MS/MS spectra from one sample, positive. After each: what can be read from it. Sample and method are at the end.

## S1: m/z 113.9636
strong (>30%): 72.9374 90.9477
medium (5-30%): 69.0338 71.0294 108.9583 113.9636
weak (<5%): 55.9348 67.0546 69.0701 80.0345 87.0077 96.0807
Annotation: Reads as iron adduct ion (FeC2H4NO+). Estimated probability 0.97. RT 77 s.

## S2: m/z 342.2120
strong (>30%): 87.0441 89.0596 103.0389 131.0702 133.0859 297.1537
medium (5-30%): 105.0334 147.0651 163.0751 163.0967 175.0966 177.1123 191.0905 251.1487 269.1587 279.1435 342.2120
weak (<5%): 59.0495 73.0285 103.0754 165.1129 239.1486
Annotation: Tentatively CCOC(=O)COCCOCCOCCOCCOCCO or a related isomer (C14H28O8, [M+NH4]+). Estimated probability 0.51. RT 85 s.
Peaks: 59.0495 C3H7O+; 87.0441 C4H7O2+; 89.0596 C4H9O2+; 103.0389 C4H7O3+; 103.0754 C5H11O2+; 105.0334 C7H5O+; 131.0702 C6H11O3+; 147.0651 C6H11O4+; 163.0751 C10H11O2+; 163.0967 C7H15O4+; 175.0966 C8H15O4+; 177.1123 C8H17O4+; 239.1486 C10H23O6+; 251.1487 C11H23O6+; 269.1587 C11H25O7+; 279.1435 C12H23O7+; 297.1537 C12H25O8+; 342.2120 precursor
Candidates for C14H28O8 [M+NH4]+, with the chance of each: CCOC(=O)COCCOCCOCCOCCOCCO: 42%; something else: 58%

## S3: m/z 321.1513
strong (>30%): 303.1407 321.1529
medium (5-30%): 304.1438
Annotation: Ion formula probably C12H26NaO8+. Estimated probability 0.85. RT 84 s.
Peaks: 303.1407 C12H24NaO7+; 321.1529 precursor

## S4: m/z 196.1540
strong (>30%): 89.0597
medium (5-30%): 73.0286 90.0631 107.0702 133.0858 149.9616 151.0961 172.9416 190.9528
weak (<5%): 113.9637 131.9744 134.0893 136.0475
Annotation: Tentatively 2-[2-(2-Ethoxyethoxy)ethoxy]ethanol, CCOCCOCCOCCO (C8H18O4, [M+NH4]+). This scan alone may not settle the call. Estimated probability 0.70. RT 82 s.
Peaks: 73.0286 C3H5O2+; 89.0597 C4H9O2+; 107.0702 C4H11O3+; 151.0961 C6H15O4+
Candidates for C8H18O4 [M+NH4]+, with the chance of each: 2-[2-(2-Ethoxyethoxy)ethoxy]ethanol, CCOCCOCCOCCO: 70%; something else: 30%

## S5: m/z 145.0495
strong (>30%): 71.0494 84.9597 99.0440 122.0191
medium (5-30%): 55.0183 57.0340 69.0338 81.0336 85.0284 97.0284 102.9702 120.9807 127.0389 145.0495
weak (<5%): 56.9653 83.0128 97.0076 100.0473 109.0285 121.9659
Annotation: Ion formula probably C6H9O4+. Estimated probability 0.88. RT 81 s.
Peaks: 55.0183 C3H3O+; 57.0340 C3H5O+; 69.0338 C4H5O+; 71.0494 C4H7O+; 81.0336 C5H5O+; 83.0128 C4H3O2+; 85.0284 C4H5O2+; 97.0284 C5H5O2+; 99.0440 C5H7O2+; 127.0389 C6H7O3+; 145.0495 precursor

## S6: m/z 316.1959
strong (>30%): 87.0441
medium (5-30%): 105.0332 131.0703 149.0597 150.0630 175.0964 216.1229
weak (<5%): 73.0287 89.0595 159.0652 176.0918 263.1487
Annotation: Ion formula probably C12H30NO8+. Another ion of the same compound would help confirm this. Estimated probability 0.86. RT 81 s.
Peaks: 87.0441 C4H7O2+; 105.0332 C7H5O+; 131.0703 C6H11O3+; 149.0597 C9H9O2+; 216.1229 C10H18NO4+

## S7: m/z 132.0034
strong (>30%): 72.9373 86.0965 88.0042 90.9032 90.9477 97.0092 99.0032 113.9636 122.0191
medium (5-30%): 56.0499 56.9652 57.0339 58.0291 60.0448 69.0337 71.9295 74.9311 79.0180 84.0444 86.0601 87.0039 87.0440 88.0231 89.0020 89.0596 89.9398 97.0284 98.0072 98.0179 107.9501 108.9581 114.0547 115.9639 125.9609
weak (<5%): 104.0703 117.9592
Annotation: No confident match or formula. RT 83 s.

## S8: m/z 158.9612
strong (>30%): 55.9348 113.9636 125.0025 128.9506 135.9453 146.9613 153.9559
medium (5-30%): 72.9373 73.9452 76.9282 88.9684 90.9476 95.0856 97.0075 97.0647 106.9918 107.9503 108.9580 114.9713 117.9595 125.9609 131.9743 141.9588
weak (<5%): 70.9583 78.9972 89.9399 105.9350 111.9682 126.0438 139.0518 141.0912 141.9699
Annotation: Reads as inorganic or metal-containing ion. Estimated probability 0.80. RT 82 s.

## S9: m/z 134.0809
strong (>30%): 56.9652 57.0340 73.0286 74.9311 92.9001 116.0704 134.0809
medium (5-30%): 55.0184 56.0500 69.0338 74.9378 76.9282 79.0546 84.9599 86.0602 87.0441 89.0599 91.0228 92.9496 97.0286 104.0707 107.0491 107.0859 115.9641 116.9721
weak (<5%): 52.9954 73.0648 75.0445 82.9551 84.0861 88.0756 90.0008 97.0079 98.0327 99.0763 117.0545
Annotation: The ion is C5H12NO3+. RT 79 s.

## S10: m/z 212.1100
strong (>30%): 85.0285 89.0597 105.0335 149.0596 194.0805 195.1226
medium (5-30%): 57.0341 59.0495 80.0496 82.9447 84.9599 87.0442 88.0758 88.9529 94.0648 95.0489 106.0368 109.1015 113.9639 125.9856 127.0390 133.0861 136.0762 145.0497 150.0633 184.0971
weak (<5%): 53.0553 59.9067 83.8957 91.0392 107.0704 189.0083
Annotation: By mass alone: 136.0762 C8H10NO+, 109.1015 C8H13+, 95.0489 C6H7O+, 94.0648 C6H8N+, 88.0758 C4H10NO+, 80.0496 C5H6N+, 59.0495 C3H7O+, 57.0341 C3H5O+. RT 80 s.

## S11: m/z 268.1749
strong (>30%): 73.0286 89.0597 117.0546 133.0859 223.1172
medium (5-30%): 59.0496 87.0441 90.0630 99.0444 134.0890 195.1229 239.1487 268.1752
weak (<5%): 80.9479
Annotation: C11H26NO6+; most likely C11H22O6 as [M+NH4]+. No structure assigned. Estimated probability 0.82. RT 77 s.
Peaks: 59.0496 C3H7O+; 73.0286 C3H5O2+; 87.0441 C4H7O2+; 89.0597 C4H9O2+; 99.0444 C5H7O2+; 117.0546 C5H9O3+; 195.1229 C8H19O5+; 223.1172 C9H19O6+; 239.1487 C10H23O6+; 268.1752 precursor
Candidates for C11H22O6 [M+NH4]+, with the chance of each: methyl 2-[2-[2-(2-ethoxyethoxy)ethoxy]ethoxy]acetate, CCOCCOCCOCCOCC(=O)OC: 5%; ethyl 3-[2-[2-(2-hydroxyethoxy)ethoxy]ethoxy]propanoate, CCOC(=O)CCOCCOCCOCCO: 4%; 1,3,6,9,12,15-hexaoxacycloheptadecane, C1COCCOCCOCOCCOCCO1: 3%; something else: 88%

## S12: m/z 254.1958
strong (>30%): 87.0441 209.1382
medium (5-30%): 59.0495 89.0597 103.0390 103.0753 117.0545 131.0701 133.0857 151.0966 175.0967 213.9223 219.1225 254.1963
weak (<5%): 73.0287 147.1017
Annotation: C11H28NO5+; most likely C11H24O5 as [M+NH4]+. No structure assigned. Estimated probability 0.74. RT 81 s.
Peaks: 59.0495 C3H7O+; 73.0287 C3H5O2+; 87.0441 C4H7O2+; 89.0597 C4H9O2+; 103.0390 C4H7O3+; 103.0753 C5H11O2+; 117.0545 C5H9O3+; 131.0701 C6H11O3+; 151.0966 C6H15O4+; 209.1382 C9H21O5+; 254.1963 precursor

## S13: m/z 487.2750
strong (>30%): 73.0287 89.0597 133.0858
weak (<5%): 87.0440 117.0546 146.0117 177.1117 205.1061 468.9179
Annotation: Ion formula probably C21H43O12+. Estimated probability 0.54. RT 79 s.
Peaks: 73.0287 C3H5O2+; 89.0597 C4H9O2+
Candidates for C21H42O12 [M+H]+, with the chance of each: O=COCCOCCOCCOCCOCCOCCOCCOCCOCCOCCO (in silico): 14%; something else: 86%

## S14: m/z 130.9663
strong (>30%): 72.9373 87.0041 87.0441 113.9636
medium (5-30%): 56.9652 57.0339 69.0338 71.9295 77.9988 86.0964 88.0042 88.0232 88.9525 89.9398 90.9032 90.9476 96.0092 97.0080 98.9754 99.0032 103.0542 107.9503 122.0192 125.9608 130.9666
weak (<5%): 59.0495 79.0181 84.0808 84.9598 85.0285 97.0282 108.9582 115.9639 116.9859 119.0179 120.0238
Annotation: Reads as iron adduct ion (FeC2H5NO2+). Estimated probability 0.97. RT 79 s.

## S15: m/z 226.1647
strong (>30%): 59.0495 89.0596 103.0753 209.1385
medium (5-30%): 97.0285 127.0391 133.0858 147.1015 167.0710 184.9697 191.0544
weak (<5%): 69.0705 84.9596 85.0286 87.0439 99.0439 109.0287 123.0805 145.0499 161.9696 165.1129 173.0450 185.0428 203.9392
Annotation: Likely COCCOCCOCCOCCO (C9H20O5, [M+NH4]+). Estimated probability 0.76. RT 83 s.
Peaks: 59.0495 C3H7O+; 87.0439 C4H7O2+; 89.0596 C4H9O2+; 97.0285 C5H5O2+; 103.0753 C5H11O2+ (*CCOCCOC); 147.1015 C7H15O3+ (*CCOCCOCCOC); 209.1385 C9H21O5+
Candidates for C9H20O5 [M+NH4]+, with the chance of each: COCCOCCOCCOCCO: 76%; something else: 24%

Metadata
Source given for the study: environmental samples
MS platform: Q Exactive
Study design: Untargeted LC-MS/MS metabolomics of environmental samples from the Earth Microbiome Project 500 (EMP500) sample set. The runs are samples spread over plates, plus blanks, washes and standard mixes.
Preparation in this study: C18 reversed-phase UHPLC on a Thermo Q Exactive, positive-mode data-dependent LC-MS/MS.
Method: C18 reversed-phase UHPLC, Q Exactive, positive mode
Study: EMP 500 Metabolomics
Repository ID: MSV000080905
